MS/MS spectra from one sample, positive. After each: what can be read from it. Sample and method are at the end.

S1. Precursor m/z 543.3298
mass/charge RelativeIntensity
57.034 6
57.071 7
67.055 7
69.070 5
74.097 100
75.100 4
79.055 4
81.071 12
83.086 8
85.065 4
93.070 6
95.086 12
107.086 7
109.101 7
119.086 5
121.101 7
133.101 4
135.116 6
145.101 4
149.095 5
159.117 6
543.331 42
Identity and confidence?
By mass alone: 107.086 C8H11+, 95.086 C7H11+, 83.086 C6H11+. No formula scored well. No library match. Eluted at 395 s.

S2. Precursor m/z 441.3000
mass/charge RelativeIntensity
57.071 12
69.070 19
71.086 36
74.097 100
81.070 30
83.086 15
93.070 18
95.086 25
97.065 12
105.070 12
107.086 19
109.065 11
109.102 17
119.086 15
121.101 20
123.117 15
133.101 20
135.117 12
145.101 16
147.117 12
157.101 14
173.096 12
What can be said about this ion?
Assigned ions: 107.086 C8H11+, 95.086 C7H11+, 93.070 C7H9+, 81.070 C6H9+, 71.086 C5H11+, 69.070 C5H9+. Tentative composition C28H41O4+. Eluted at 390 s.

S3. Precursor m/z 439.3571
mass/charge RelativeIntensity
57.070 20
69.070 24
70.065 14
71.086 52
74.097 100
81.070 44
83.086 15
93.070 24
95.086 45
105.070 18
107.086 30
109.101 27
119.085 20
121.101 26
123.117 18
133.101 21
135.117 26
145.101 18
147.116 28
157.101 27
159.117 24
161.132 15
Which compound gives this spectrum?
By mass alone: 95.086 C7H11+, 81.070 C6H9+, 74.097 C4H12N+. No formula scored well. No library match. Eluted at 389 s.

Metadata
Source given for the study: environmental samples
Acquired on: Q Exactive HF
Study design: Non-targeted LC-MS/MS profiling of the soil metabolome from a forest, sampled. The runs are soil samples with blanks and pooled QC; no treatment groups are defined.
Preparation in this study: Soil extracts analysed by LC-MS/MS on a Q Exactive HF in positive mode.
Method: positive mode LC-MS/MS, Q Exactive HF
Material: forest soil
Setting: forest
Study: Tuebingen Forest Soil Meta-Metabolome
Tags: Soil, Meta-Metabolome
Accession: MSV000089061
